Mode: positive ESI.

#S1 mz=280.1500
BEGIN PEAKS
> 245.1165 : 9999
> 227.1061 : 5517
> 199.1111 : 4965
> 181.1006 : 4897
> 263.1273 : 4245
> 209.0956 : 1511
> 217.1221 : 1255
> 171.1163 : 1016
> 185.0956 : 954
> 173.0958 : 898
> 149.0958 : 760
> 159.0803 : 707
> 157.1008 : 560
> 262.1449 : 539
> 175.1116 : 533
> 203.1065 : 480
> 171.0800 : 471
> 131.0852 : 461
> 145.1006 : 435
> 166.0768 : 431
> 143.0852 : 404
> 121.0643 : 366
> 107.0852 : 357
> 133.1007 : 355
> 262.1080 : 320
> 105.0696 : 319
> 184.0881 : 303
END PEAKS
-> Unknown. Retention 358 s.

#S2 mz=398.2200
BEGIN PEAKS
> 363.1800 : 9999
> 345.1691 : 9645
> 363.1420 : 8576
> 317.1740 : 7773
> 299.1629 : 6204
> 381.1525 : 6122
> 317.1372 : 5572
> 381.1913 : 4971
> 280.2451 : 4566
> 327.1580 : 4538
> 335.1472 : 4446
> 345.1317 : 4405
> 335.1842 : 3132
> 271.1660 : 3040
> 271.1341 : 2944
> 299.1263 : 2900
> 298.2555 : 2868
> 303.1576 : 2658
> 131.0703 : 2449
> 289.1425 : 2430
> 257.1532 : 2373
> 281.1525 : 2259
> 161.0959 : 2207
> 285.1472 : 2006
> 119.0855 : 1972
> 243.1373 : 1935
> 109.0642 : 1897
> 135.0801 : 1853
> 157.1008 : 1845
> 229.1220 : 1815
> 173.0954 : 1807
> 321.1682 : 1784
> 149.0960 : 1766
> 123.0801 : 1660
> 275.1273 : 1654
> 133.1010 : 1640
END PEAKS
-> Small ions: 157.1008 C12H13+, 149.0960 C10H13O+, 135.0801 C9H11O+, 131.0703 C6H11O3+, 123.0801 C8H11O+, 119.0855 C9H11+, 109.0642 C7H9O+. Retention 368 s.

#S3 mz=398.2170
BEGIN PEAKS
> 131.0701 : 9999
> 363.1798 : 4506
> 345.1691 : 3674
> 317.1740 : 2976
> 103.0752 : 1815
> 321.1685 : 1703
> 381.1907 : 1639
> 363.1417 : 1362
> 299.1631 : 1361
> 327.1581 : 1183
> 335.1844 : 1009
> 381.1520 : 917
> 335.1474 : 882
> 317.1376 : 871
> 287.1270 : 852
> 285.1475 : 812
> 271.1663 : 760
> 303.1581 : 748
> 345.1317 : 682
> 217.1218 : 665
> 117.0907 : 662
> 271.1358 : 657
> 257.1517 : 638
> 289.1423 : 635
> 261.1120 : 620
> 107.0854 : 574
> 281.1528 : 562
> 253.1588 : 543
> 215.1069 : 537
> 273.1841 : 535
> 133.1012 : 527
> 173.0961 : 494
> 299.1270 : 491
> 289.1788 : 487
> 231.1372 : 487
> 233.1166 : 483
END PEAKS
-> Ion C20H32NO7+, likely [M+NH4]+ of C20H28O7; structure open. This scan alone may not settle the call. Retention 387 s.
Annotated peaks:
103.0752: C5H11O2+
107.0854: C8H11+
117.0907: C6H13O2+
131.0701: C6H11O3+
173.0961: C12H13O+
215.1069: C14H15O2+
217.1218: C14H17O2+
231.1372: C15H19O2+
233.1166: C14H17O3+
253.1588: C18H21O+
273.1841: C18H25O2+
281.1528: C19H21O2+
285.1475: C18H21O3+
287.1270: C17H19O4+
289.1423: C17H21O4+
289.1788: C18H25O3+
299.1270: C18H19O4+ (loss of C2H13NO3)
299.1631: C19H23O3+ (loss of CH9NO4)
303.1581: C18H23O4+ (loss of C2H9NO3)
317.1376: C18H21O5+ (loss of C2H11NO2)
317.1740: C19H25O4+ (loss of CH7NO3)
321.1685: C18H25O5+ (loss of C2H7NO2)
327.1581: C20H23O4+ (loss of H9NO3)
335.1474: C18H23O6+ (loss of C2H9NO)
335.1844: C19H27O5+ (loss of CH5NO2)
345.1691: C20H25O5+ (loss of 2 H2O + NH3)
363.1798: C20H27O6+ (loss of H2O + NH3)
381.1907: C20H29O7+ (loss of NH3)

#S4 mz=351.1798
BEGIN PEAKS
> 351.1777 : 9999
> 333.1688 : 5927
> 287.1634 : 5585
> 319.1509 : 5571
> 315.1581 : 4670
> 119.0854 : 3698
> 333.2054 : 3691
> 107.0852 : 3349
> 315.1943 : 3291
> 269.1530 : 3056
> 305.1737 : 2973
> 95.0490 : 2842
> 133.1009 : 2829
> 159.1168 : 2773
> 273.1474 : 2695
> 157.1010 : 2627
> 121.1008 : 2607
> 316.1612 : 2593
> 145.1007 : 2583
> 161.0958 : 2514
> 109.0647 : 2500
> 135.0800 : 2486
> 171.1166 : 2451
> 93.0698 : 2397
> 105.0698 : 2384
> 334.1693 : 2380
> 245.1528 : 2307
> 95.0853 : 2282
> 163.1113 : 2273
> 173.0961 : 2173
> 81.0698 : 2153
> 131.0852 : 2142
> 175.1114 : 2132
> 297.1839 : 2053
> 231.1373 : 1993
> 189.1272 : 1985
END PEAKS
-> Ion C19H27O6+, likely [M+H]+ of C19H26O6; structure open. Retention 401 s.
Annotated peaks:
81.0698: C6H9+
93.0698: C7H9+
95.0490: C6H7O+
95.0853: C7H11+
105.0698: C8H9+
107.0852: C8H11+
109.0647: C7H9O+
119.0854: C9H11+
131.0852: C10H11+
135.0800: C9H11O+
157.1010: C12H13+
159.1168: C12H15+
161.0958: C11H13O+
163.1113: C11H15O+
171.1166: C13H15+
173.0961: C12H13O+
175.1114: C12H15O+
189.1272: C13H17O+
231.1373: C15H19O2+
245.1528: C16H21O2+
269.1530: C18H21O2+ (loss of CH6O4)
273.1474: C17H21O3+ (loss of C2H6O3)
287.1634: C18H23O3+ (loss of CH2O2 + H2O)
305.1737: C18H25O4+ (loss of CH2O2)
315.1581: C19H23O4+ (loss of 2 H2O)
333.1688: C19H25O5+ (loss of H2O)
351.1777: C19H27O6+ (precursor)

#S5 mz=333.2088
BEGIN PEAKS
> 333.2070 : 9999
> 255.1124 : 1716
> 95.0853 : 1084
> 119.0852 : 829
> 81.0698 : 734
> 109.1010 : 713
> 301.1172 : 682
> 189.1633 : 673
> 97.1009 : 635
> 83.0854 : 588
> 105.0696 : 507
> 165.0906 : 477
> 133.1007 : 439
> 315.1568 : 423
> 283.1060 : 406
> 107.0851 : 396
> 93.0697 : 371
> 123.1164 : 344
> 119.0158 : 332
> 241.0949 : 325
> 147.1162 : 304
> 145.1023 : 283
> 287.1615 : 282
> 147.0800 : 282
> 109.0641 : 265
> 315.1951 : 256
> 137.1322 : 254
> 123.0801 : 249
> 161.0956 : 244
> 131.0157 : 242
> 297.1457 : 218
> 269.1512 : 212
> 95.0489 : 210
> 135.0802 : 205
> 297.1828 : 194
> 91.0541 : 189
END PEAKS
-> Small ions: 147.1162 C11H15+, 137.1322 C10H17+, 123.1164 C9H15+, 123.0801 C8H11O+, 119.0852 C9H11+, 109.1010 C8H13+, 109.0641 C7H9O+, 107.0851 C8H11+, 105.0696 C8H9+, 97.1009 C7H13+, 95.0853 C7H11+, 95.0489 C6H7O+, 93.0697 C7H9+, 91.0541 C7H7+, 83.0854 C6H11+, 81.0698 C6H9+. Retention 356 s.

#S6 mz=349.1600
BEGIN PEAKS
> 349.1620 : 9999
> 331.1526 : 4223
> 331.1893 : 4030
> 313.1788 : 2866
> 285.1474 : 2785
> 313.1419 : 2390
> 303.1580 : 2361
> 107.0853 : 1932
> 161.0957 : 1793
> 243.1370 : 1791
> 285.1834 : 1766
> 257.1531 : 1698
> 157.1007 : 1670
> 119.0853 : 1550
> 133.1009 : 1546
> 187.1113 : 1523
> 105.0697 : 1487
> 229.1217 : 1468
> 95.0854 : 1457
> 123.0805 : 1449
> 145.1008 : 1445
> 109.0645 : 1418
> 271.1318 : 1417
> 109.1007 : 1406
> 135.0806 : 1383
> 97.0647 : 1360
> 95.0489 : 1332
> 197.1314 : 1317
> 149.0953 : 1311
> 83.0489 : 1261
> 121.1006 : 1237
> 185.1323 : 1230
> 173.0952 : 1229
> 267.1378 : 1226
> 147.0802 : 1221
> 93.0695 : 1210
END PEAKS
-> Reads as calcium adduct ion (CaC14H31NO4S+). Retention 397 s.

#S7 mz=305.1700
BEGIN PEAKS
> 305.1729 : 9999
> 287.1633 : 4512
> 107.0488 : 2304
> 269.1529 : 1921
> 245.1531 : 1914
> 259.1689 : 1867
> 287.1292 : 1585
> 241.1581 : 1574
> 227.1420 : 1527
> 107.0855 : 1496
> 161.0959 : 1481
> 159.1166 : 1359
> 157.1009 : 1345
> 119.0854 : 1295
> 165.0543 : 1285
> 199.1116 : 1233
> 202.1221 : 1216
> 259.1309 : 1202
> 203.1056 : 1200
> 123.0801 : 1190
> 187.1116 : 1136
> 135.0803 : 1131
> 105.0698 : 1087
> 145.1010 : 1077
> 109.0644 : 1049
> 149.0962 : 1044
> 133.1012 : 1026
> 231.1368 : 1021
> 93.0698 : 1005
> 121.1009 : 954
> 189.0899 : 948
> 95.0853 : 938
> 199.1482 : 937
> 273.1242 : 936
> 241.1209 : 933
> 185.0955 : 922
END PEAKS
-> Small ions: 149.0962 C10H13O+, 135.0803 C9H11O+, 123.0801 C8H11O+, 119.0854 C9H11+, 109.0644 C7H9O+, 107.0855 C8H11+, 107.0488 C7H7O+, 105.0698 C8H9+, 95.0853 C7H11+, 93.0698 C7H9+. Retention 404 s.

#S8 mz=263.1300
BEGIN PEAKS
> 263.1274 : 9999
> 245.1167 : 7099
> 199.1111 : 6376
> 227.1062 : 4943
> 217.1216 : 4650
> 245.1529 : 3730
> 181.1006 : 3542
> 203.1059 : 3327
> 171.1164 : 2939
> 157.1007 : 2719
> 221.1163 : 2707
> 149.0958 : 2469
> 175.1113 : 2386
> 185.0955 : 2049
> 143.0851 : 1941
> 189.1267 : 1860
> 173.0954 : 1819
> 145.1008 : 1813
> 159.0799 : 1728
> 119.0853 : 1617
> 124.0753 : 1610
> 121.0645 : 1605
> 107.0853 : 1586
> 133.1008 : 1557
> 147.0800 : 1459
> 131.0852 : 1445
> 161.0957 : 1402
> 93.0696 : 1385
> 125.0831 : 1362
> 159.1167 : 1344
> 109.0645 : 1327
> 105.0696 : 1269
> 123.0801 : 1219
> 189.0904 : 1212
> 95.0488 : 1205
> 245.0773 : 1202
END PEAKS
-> Small ions: 171.1164 C13H15+, 159.1167 C12H15+, 157.1007 C12H13+, 143.0851 C11H11+, 131.0852 C10H11+, 119.0853 C9H11+, 107.0853 C8H11+, 105.0696 C8H9+, 93.0696 C7H9+. Retention 358 s.

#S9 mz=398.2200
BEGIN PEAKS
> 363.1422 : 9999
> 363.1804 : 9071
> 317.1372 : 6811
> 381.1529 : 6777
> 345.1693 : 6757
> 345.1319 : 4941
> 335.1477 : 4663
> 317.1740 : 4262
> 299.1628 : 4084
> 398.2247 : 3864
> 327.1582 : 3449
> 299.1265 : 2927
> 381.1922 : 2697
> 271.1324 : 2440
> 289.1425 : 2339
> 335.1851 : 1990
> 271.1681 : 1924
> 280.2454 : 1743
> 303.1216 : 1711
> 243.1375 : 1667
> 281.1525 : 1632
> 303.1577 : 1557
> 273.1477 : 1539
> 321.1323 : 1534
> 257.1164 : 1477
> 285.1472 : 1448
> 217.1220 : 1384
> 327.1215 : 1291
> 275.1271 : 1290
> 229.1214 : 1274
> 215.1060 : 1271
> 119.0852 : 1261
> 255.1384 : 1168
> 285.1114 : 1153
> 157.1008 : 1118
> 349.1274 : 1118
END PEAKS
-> Mass differences fit NH3 to 381.1922. Small ions: 157.1008 C12H13+, 119.0852 C9H11+. Retention 347 s.

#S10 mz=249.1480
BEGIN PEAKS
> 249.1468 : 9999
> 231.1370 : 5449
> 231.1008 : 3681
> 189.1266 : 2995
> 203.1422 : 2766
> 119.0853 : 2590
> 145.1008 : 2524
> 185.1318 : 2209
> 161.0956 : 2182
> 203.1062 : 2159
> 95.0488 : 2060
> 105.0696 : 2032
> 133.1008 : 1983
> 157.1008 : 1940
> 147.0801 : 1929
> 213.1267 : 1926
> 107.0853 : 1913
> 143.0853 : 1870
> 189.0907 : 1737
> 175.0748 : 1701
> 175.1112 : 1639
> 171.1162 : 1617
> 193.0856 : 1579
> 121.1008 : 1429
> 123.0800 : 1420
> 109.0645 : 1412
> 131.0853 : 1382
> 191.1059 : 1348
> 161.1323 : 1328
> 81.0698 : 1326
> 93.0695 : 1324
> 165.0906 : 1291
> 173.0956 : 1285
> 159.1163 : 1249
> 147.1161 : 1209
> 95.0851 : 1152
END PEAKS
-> Ion C15H21O3+, likely [M+H]+ of C15H20O3; structure open. Likely class: Prenol lipids. Retention 414 s.
Annotated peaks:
81.0698: C6H9+
93.0695: C7H9+
95.0488: C6H7O+
95.0851: C7H11+
105.0696: C8H9+
107.0853: C8H11+
109.0645: C7H9O+
119.0853: C9H11+
123.0800: C8H11O+
131.0853: C10H11+
143.0853: C11H11+
147.0801: C10H11O+
147.1161: C11H15+
157.1008: C12H13+ (loss of C3H8O3)
159.1163: C12H15+ (loss of C3H6O3)
161.0956: C11H13O+ (loss of C4H8O2)
161.1323: C12H17+ (loss of C3H4O3)
165.0906: C10H13O2+ (loss of C5H8O)
171.1162: C13H15+ (loss of C2H6O3)
173.0956: C12H13O+ (loss of C3H8O2)
175.0748: C11H11O2+ (loss of C4H10O)
175.1112: C12H15O+ (loss of C3H6O2)
185.1318: C14H17+ (loss of CH2O2 + H2O)
189.0907: C12H13O2+ (loss of C3H8O)
189.1266: C13H17O+ (loss of C2H4O2)
191.1059: C12H15O2+ (loss of C3H6O)
193.0856: C11H13O3+ (loss of C4H8)
203.1062: C13H15O2+ (loss of C2H6O)
203.1422: C14H19O+ (loss of CH2O2)
213.1267: C15H17O+ (loss of 2 H2O)
231.1370: C15H19O2+ (loss of H2O)
249.1468: C15H21O3+ (precursor)

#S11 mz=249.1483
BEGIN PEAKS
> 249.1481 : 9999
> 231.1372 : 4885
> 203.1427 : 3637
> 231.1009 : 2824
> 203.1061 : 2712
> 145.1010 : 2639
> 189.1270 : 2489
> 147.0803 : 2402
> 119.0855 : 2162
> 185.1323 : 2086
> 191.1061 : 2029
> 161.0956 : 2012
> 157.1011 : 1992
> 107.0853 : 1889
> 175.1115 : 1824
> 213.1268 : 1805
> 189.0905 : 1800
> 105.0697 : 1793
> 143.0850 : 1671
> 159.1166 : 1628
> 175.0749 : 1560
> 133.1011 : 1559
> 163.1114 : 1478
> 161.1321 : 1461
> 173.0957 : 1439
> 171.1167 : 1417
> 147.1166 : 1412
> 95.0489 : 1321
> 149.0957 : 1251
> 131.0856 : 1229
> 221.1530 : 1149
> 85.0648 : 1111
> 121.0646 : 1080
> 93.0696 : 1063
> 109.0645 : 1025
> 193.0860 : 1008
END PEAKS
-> Ion C15H21O3+, likely [M+H]+ of C15H20O3; structure open. Retention 387 s.
Annotated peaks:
85.0648: C5H9O+
93.0696: C7H9+
95.0489: C6H7O+
105.0697: C8H9+
107.0853: C8H11+
109.0645: C7H9O+
119.0855: C9H11+
121.0646: C8H9O+
131.0856: C10H11+
143.0850: C11H11+
147.0803: C10H11O+
147.1166: C11H15+
149.0957: C10H13O+
157.1011: C12H13+ (loss of C3H8O3)
159.1166: C12H15+ (loss of C3H6O3)
161.0956: C11H13O+ (loss of C4H8O2)
161.1321: C12H17+ (loss of C3H4O3)
163.1114: C11H15O+ (loss of C4H6O2)
171.1167: C13H15+ (loss of C2H6O3)
173.0957: C12H13O+ (loss of C3H8O2)
175.0749: C11H11O2+ (loss of C4H10O)
175.1115: C12H15O+ (loss of C3H6O2)
185.1323: C14H17+ (loss of CH2O2 + H2O)
189.0905: C12H13O2+ (loss of C3H8O)
189.1270: C13H17O+ (loss of C2H4O2)
191.1061: C12H15O2+ (loss of C3H6O)
193.0860: C11H13O3+ (loss of C4H8)
203.1061: C13H15O2+ (loss of C2H6O)
203.1427: C14H19O+ (loss of CH2O2)
213.1268: C15H17O+ (loss of 2 H2O)
221.1530: C14H21O2+ (loss of CO)
231.1372: C15H19O2+ (loss of H2O)
249.1481: C15H21O3+ (precursor)

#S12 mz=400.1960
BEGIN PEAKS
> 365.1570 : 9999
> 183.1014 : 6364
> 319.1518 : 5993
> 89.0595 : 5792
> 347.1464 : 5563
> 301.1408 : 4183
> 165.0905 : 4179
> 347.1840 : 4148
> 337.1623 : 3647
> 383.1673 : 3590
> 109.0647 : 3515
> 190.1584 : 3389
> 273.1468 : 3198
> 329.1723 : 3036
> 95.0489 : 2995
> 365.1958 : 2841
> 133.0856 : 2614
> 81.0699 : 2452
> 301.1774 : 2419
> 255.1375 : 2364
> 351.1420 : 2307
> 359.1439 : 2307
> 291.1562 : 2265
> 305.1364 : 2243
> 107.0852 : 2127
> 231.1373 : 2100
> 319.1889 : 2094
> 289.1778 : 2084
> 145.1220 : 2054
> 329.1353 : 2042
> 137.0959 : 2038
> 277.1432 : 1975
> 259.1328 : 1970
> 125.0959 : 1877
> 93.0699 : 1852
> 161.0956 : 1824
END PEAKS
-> Composition C19H30NO8+; not identified further. Retention 373 s.
Annotated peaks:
81.0699: C6H9+
89.0595: C4H9O2+
93.0699: C7H9+
95.0489: C6H7O+
107.0852: C8H11+
109.0647: C7H9O+
125.0959: C8H13O+
137.0959: C9H13O+
145.1220: C8H17O2+
161.0956: C11H13O+
165.0905: C10H13O2+
183.1014: C10H15O3+
190.1584: C13H20N+
231.1373: C15H19O2+
255.1375: C17H19O2+
259.1328: C16H19O3+
273.1468: C17H21O3+
277.1432: C16H21O4+
351.1420: C18H23O7+ (loss of CH7NO)

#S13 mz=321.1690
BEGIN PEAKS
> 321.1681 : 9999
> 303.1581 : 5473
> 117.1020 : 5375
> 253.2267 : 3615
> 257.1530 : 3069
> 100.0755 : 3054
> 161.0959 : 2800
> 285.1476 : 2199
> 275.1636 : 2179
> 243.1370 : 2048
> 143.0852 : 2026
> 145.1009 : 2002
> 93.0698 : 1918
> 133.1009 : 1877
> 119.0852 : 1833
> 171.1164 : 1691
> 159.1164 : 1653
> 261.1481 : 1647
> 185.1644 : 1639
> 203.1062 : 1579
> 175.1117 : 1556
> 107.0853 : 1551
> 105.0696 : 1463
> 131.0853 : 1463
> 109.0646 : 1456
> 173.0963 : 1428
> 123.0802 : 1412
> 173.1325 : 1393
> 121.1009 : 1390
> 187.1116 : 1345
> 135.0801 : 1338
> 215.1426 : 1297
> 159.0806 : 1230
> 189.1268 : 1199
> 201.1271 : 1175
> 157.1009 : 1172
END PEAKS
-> Ion C18H25O5+, likely [M+H]+ of C18H24O5; structure open. Retention 393 s.
Annotated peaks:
93.0698: C7H9+
105.0696: C8H9+
107.0853: C8H11+
109.0646: C7H9O+
119.0852: C9H11+
123.0802: C8H11O+
131.0853: C10H11+
135.0801: C9H11O+
143.0852: C11H11+
157.1009: C12H13+
159.0806: C11H11O+
159.1164: C12H15+
161.0959: C11H13O+
171.1164: C13H15+
173.0963: C12H13O+
173.1325: C13H17+
175.1117: C12H15O+
187.1116: C13H15O+
189.1268: C13H17O+
201.1271: C14H17O+
203.1062: C13H15O2+
215.1426: C15H19O+
243.1370: C16H19O2+ (loss of C2H6O3)
257.1530: C17H21O2+ (loss of CH2O2 + H2O)
261.1481: C16H21O3+ (loss of C2H4O2)
275.1636: C17H23O3+ (loss of CH2O2)
285.1476: C18H21O3+ (loss of 2 H2O)
303.1581: C18H23O4+ (loss of H2O)
321.1681: C18H25O5+ (precursor)

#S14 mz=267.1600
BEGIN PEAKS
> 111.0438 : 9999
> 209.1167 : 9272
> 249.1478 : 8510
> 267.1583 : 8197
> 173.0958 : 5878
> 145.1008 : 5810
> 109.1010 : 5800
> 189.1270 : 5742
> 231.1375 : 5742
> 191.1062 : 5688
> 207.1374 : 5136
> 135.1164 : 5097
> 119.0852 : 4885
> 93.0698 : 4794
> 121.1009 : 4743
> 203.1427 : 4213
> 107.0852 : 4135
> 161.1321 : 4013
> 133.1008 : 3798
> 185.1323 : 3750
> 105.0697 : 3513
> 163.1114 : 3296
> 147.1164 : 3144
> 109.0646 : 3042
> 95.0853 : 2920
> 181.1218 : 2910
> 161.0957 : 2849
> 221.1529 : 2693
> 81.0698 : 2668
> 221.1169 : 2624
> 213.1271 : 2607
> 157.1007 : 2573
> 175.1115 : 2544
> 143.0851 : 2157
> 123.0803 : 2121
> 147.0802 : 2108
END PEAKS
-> Ion C15H23O4+, likely [M+H]+ of C15H22O4; structure open. Retention 394 s.
Annotated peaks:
81.0698: C6H9+
93.0698: C7H9+
95.0853: C7H11+
105.0697: C8H9+
107.0852: C8H11+
109.0646: C7H9O+
109.1010: C8H13+
111.0438: C6H7O2+
119.0852: C9H11+
123.0803: C8H11O+
135.1164: C10H15+
143.0851: C11H11+
147.0802: C10H11O+
147.1164: C11H15+
157.1007: C12H13+
161.0957: C11H13O+
161.1321: C12H17+
163.1114: C11H15O+
173.0958: C12H13O+ (loss of C3H10O3)
175.1115: C12H15O+ (loss of C3H8O3)
181.1218: C11H17O2+ (loss of C4H6O2)
185.1323: C14H17+ (loss of CH6O4)
189.1270: C13H17O+ (loss of C2H6O3)
191.1062: C12H15O2+ (loss of C3H8O2)
203.1427: C14H19O+ (loss of CH2O2 + H2O)
207.1374: C13H19O2+ (loss of C2H4O2)
209.1167: C12H17O3+ (loss of C3H6O)
213.1271: C15H17O+ (loss of 3 H2O)
221.1169: C13H17O3+ (loss of C2H6O)
221.1529: C14H21O2+ (loss of CH2O2)
231.1375: C15H19O2+ (loss of 2 H2O)
249.1478: C15H21O3+ (loss of H2O)
267.1583: C15H23O4+ (precursor)

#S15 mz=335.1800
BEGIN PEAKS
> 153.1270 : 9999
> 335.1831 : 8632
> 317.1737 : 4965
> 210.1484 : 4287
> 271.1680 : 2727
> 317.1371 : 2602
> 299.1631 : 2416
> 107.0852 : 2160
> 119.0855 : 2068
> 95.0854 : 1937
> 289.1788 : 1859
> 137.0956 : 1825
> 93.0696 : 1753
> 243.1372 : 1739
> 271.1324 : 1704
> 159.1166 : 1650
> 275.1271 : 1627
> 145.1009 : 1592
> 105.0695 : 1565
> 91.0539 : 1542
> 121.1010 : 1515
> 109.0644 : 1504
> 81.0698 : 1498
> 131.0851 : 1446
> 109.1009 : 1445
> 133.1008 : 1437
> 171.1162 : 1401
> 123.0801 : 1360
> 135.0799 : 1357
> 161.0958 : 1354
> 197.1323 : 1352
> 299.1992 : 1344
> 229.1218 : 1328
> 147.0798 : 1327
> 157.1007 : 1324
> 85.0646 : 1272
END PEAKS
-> Small ions: 171.1162 C13H15+, 159.1166 C12H15+, 157.1007 C12H13+, 153.1270 C10H17O+, 137.0956 C9H13O+, 135.0799 C9H11O+, 131.0851 C10H11+, 123.0801 C8H11O+, 119.0855 C9H11+, 109.1009 C8H13+, 109.0644 C7H9O+, 107.0852 C8H11+, 105.0695 C8H9+, 95.0854 C7H11+, 93.0696 C7H9+, 91.0539 C7H7+, 85.0646 C5H9O+, 81.0698 C6H9+. Commonly read as 91.0539 (benzyl or tropylium), though other structures fit. Retention 412 s.

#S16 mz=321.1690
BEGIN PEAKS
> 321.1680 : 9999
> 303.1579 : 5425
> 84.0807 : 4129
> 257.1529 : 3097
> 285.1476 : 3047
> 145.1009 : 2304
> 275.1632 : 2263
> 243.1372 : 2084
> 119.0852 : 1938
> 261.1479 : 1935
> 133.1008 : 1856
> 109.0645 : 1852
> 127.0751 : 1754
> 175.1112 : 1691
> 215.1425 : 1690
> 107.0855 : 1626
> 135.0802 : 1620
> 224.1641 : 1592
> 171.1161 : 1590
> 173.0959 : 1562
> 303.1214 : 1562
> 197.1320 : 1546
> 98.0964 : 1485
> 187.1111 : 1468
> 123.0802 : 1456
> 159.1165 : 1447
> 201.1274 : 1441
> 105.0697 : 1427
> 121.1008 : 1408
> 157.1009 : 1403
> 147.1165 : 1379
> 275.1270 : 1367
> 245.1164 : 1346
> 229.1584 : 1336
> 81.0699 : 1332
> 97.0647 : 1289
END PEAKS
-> Mass differences fit H2O to 303.1579, 2 H2O to 285.1476, CH2O2 to 275.1632, CH2O2 + H2O to 257.1529. Small ions: 171.1161 C13H15+, 159.1165 C12H15+, 157.1009 C12H13+, 147.1165 C11H15+, 135.0802 C9H11O+, 127.0751 C7H11O2+, 123.0802 C8H11O+, 119.0852 C9H11+, 109.0645 C7H9O+, 107.0855 C8H11+, 105.0697 C8H9+, 98.0964 C6H12N+, 97.0647 C6H9O+, 84.0807 C5H10N+, 81.0699 C6H9+. Commonly read as 84.0807 (lysine or pipecolate immonium), though other structures fit. Retention 375 s.
